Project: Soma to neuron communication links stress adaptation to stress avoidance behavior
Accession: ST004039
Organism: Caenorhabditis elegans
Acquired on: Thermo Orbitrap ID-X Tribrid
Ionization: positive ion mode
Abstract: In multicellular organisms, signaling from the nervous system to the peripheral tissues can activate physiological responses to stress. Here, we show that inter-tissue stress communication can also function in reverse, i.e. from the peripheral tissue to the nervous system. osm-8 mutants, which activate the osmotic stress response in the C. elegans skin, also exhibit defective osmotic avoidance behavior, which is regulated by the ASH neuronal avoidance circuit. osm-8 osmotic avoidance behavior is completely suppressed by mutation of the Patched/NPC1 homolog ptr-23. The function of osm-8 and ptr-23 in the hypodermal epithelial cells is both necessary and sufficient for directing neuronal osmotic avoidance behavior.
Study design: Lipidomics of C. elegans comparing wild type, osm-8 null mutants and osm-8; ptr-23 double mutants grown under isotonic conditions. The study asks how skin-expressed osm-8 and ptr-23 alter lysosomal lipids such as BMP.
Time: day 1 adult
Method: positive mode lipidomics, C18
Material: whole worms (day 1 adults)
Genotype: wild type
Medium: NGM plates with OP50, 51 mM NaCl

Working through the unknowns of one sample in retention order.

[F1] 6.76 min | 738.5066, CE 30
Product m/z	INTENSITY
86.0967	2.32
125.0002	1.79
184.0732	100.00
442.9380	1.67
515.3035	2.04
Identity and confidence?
Composition C41H73NO8P+; not identified further. This scan alone may not settle the call.
Peaks:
  m/z 184.0732 C5H15NO4P+

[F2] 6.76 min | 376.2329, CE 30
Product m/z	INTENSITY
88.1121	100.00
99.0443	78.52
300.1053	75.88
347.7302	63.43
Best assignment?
Ion formula probably C18H34NO7+. This scan alone may not settle the call.
Peaks:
  m/z 88.1121 C5H14N+
  m/z 99.0443 C5H7O2+

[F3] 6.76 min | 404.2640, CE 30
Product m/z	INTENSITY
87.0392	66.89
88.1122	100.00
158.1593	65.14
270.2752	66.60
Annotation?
Ion formula probably C20H38NO7+. This scan alone may not settle the call.

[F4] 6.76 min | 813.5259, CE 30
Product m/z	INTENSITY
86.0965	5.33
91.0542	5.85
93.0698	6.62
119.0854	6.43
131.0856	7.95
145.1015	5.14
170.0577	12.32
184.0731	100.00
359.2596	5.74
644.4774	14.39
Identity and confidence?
[M+H]+ of C47H74NO8P; a weak lead is CCC=CCC=CCC=CCC=CCC=CCCCC(=O)OCC(COP(=O)(O)OCCN(C)C)OC(=O)CCCC=CCC=CCC=CCC=CCC=CCC or something close to it. What was isolated is the M+1 isotope of that ion.

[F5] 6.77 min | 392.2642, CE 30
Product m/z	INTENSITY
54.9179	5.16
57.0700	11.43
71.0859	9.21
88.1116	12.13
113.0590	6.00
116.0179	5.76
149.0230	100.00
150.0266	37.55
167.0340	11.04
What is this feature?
Ion formula probably C19H38NO7+. Another ion of the same compound would help confirm this. The spectrum may be mixed.
Peaks:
  m/z 57.0700 C4H9+
  m/z 71.0859 C5H11+
  m/z 88.1116 C5H14N+
  m/z 113.0590 C6H9O2+
  m/z 149.0230 C8H5O3+
  m/z 167.0340 C8H7O4+

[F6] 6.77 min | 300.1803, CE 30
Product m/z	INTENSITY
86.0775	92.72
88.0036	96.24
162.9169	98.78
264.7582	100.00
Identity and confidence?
Ion formula probably C15H26NO5+. This scan alone may not settle the call. Some main peaks are unassigned, so the spectrum may be mixed.

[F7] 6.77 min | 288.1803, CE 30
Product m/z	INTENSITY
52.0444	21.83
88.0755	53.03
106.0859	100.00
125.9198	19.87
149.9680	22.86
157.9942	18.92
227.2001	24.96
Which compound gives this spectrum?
Composition C14H26NO5+; not identified further. This scan alone may not settle the call. The spectrum may be mixed.
Peaks:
  m/z 88.0755 C4H10NO+
  m/z 106.0859 C4H12NO2+

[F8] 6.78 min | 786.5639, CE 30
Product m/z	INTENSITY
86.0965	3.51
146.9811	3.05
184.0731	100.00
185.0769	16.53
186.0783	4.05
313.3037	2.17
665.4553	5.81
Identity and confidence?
Ion formula probably C43H81NO9P+.
Peaks:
  m/z 184.0731 C5H15NO4P+

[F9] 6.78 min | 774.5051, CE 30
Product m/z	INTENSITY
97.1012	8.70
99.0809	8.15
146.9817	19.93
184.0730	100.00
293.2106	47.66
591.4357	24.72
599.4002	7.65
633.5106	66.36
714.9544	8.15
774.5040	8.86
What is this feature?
Composition C42H74NNaO8P+; not identified further. This scan alone may not settle the call. The spectrum may be mixed.
Peaks:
  m/z 97.1012 C7H13+
  m/z 99.0809 C6H11O+
  m/z 146.9817 C2H5NaO4P+
  m/z 293.2106 C18H29O3+
  m/z 774.5040 C42H74NNaO8P+ (precursor)

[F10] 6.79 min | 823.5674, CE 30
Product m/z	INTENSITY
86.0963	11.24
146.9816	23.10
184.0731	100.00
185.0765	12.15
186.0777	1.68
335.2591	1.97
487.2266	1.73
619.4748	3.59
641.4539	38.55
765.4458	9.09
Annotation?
Probably PC 38:6;O, C46H80NO9P, as [M+H]+. What was isolated is the M+1 isotope of that ion.

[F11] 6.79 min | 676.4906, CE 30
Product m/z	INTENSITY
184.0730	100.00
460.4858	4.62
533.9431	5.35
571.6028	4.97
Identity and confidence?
C36H71NO8P+; most likely C36H70NO8P as [M+H]+. No structure assigned.
Peaks:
  m/z 184.0730 C5H15NO4P+
  m/z 460.4858 C32H62N+

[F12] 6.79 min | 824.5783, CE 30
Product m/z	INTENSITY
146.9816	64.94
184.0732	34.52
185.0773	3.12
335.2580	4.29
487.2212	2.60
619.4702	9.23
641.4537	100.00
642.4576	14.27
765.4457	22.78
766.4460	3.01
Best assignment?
Probably PC 38:5;O, C46H82NO9P, as [M+H]+. This scan alone may not settle the call.
Peaks:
  m/z 184.0732 C5H15NO4P+
  m/z 335.2580 C21H35O3+
  m/z 619.4702 C34H68O7P+
  m/z 641.4537 C36H66O7P+

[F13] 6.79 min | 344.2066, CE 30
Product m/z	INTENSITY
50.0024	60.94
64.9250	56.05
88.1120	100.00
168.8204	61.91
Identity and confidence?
Ion formula probably C17H30NO6+. Another ion of the same compound would help confirm this.
Peaks:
  m/z 50.0024 C3N+
  m/z 88.1120 C5H14N+

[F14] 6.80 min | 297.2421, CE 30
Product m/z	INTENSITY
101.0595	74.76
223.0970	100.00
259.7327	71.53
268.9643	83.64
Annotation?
Composition C18H33O3+; not identified further. This scan alone may not settle the call. Some main peaks are unassigned, so the spectrum may be mixed. The spectrum may be mixed.

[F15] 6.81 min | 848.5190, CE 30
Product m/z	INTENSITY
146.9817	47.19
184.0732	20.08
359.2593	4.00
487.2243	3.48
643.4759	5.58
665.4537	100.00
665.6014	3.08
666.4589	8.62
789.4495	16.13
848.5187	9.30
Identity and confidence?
A weak lead: PC 40:10, C48H76NO8P, [M+Na]+.
Peaks:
  m/z 146.9817 C2H5NaO4P+
  m/z 848.5187 C48H76NNaO8P+ (precursor)

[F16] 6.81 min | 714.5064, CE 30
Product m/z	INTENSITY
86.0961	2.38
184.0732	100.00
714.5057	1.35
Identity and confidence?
Ion formula probably C39H73NO8P+.
Peaks:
  m/z 184.0732 C5H15NO4P+
  m/z 714.5057 C39H73NO8P+ (precursor)

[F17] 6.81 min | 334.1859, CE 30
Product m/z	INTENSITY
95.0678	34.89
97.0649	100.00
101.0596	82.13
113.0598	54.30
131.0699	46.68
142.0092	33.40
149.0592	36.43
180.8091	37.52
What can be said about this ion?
Ion formula probably C15H28NO7+. This scan alone may not settle the call.
Peaks:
  m/z 97.0649 C6H9O+
  m/z 101.0596 C5H9O2+
  m/z 113.0598 C6H9O2+
  m/z 131.0699 C6H11O3+
  m/z 149.0592 C9H9O2+

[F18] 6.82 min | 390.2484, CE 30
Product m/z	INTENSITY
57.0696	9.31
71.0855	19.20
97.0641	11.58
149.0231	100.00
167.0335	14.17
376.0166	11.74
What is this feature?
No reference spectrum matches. No formula scored well. By mass alone: 71.0855 C5H11+, 57.0696 C4H9+.

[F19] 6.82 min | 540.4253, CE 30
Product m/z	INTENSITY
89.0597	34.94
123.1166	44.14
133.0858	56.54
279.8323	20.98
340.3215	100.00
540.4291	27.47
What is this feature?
Ion formula probably C31H58NO6+.
Peaks:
  m/z 123.1166 C9H15+
  m/z 540.4291 C31H58NO6+ (precursor)

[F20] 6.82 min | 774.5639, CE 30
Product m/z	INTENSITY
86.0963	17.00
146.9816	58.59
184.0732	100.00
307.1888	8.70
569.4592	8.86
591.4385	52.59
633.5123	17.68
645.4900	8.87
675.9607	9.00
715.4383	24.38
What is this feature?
C42H81NO9P+; most likely C42H80NO9P as [M+H]+. No structure assigned. The spectrum may be mixed.
Peaks:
  m/z 86.0963 C5H12N+
  m/z 184.0732 C5H15NO4P+
  m/z 307.1888 C18H27O4+
  m/z 591.4385 C32H64O7P+

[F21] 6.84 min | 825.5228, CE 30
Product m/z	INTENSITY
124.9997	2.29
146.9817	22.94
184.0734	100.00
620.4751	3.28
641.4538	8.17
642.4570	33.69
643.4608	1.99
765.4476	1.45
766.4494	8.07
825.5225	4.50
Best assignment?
Ion formula probably C46H76NNaO8P+. What was isolated is the M+1 isotope of that ion.

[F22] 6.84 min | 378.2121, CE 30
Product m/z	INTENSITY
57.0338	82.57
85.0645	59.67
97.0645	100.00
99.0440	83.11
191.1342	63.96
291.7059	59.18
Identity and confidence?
C17H32NO8+; most likely C17H28O8 as [M+NH4]+. No structure assigned. This scan alone may not settle the call.
Possible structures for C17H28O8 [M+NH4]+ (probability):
  C(OCC(COCC1CO1)(COCC1CO1)COCC1CO1)C1CO1 0.34
  CCC(=O)OCC(COC(=O)CC)(COC(=O)CC)COC(=O)CC 0.05
  not listed 0.61
Peaks:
  m/z 57.0338 C3H5O+
  m/z 85.0645 C5H9O+
  m/z 97.0645 C6H9O+
  m/z 99.0440 C5H7O2+

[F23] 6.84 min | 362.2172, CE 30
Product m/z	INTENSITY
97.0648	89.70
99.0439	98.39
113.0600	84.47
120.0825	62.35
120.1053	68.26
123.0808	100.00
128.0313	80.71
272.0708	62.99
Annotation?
Ion formula probably C17H32NO7+. This scan alone may not settle the call.
Possible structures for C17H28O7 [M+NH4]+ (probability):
  [6-oxo-6-(2-prop-2-enoyloxyethoxy)hexyl] 6-hydroxyhexanoate, C=CC(=O)OCCOC(=O)CCCCCOC(=O)CCCCCO 0.13
  not listed 0.87
Peaks:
  m/z 97.0648 C6H9O+
  m/z 99.0439 C5H7O2+
  m/z 113.0600 C6H9O2+
  m/z 123.0808 C8H11O+

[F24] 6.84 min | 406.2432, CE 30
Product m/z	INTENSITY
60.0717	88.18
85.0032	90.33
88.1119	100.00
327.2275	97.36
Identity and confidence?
Ion formula probably C19H36NO8+. This scan alone may not settle the call.

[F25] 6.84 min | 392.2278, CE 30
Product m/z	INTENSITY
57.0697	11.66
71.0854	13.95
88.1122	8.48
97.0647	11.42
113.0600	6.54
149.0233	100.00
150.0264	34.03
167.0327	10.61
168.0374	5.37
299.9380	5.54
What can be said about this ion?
Ion formula probably C18H34NO8+. The call may need more than this one scan. The spectrum may be mixed.
Peaks:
  m/z 57.0697 C4H9+
  m/z 71.0854 C5H11+
  m/z 97.0647 C6H9O+
  m/z 113.0600 C6H9O2+
  m/z 149.0233 C8H5O3+
  m/z 167.0327 C8H7O4+

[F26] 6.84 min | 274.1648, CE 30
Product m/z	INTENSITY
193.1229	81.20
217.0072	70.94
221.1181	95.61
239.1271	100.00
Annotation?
Ion formula probably C13H24NO5+.

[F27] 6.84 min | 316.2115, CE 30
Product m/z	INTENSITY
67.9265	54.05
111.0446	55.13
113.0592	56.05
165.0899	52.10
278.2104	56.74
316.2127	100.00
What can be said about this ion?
Composition C16H30NO5+; not identified further. This scan alone may not settle the call. The spectrum may be mixed.
Peaks:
  m/z 111.0446 C6H7O2+
  m/z 113.0592 C6H9O2+
  m/z 165.0899 C10H13O2+
  m/z 316.2127 C16H30NO5+ (precursor)

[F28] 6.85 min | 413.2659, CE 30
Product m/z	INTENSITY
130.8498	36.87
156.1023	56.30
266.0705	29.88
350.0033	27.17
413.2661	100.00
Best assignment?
Composition C24H38NaO4+; not identified further. This scan alone may not settle the call. Some main peaks are unassigned, so the spectrum may be mixed.

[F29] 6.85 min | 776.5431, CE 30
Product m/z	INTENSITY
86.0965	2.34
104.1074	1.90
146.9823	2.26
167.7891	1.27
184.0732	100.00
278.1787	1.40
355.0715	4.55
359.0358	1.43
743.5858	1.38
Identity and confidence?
Ion formula probably C41H79NO10P+. The spectrum may be mixed.
Peaks:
  m/z 184.0732 C5H15NO4P+

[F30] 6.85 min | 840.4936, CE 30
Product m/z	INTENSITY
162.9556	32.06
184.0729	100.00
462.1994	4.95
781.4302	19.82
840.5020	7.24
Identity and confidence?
Ion formula probably C46H76KNO8P+. Another ion of the same compound would help confirm this.
Peaks:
  m/z 162.9556 C2H5KO4P+
  m/z 840.5020 C46H76KNO8P+ (precursor)

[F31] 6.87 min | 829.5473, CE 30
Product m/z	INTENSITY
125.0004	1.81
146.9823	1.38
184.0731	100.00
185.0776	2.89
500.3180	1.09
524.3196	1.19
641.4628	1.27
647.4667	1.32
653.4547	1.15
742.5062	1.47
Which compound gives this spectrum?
Ion formula probably C45H79N2NaO8P+. Another ion of the same compound would help confirm this.

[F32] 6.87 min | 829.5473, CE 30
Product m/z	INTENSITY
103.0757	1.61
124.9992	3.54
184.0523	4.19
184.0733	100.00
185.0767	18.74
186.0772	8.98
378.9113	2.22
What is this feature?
Ion formula probably C45H79N2NaO8P+. Another ion of the same compound would help confirm this.

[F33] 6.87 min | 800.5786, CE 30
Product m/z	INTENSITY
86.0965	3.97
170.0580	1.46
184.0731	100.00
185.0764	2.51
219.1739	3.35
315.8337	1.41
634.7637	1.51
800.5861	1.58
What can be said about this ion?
Ion formula probably C44H83NO9P+. Likely class: Glycerophospholipids.
Peaks:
  m/z 184.0731 C5H15NO4P+
  m/z 800.5861 C44H83NO9P+ (precursor)

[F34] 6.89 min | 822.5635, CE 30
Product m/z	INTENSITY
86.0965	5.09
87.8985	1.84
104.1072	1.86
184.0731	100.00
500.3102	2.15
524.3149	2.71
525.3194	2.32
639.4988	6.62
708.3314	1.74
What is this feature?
C46H81NO9P+; most likely C46H80NO9P as [M+H]+. No structure assigned.
Peaks:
  m/z 86.0965 C5H12N+
  m/z 184.0731 C5H15NO4P+
